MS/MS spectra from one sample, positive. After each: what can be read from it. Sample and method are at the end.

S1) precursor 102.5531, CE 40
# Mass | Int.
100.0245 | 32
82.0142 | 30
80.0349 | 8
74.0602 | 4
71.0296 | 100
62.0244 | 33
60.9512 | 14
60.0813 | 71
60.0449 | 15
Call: No annotation. The spectrum may be mixed. Elutes at 5.8 min.

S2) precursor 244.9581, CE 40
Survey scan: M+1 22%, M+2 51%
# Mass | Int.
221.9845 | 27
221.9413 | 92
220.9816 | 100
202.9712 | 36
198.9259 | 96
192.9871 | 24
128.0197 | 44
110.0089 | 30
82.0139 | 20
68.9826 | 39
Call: Likely inorganic or metal-containing ion. Elutes at 5.8 min.

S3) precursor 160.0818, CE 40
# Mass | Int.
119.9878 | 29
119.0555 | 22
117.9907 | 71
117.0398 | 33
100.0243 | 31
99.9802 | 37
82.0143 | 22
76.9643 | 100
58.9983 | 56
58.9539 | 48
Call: Probably not a sample metabolite as such: magnesium adduct ion, MgC5H14NO3+. The spectrum may be mixed. Elutes at 5.8 min.

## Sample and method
Organism: Homo sapiens
Acquired on: Thermo Q Exactive HF-X Orbitrap
Method: positive ion mode
Material: gastric cancer cells
Strain: SNU-668 Erastin-resistant
Genotype: non-targeting control shRNA
This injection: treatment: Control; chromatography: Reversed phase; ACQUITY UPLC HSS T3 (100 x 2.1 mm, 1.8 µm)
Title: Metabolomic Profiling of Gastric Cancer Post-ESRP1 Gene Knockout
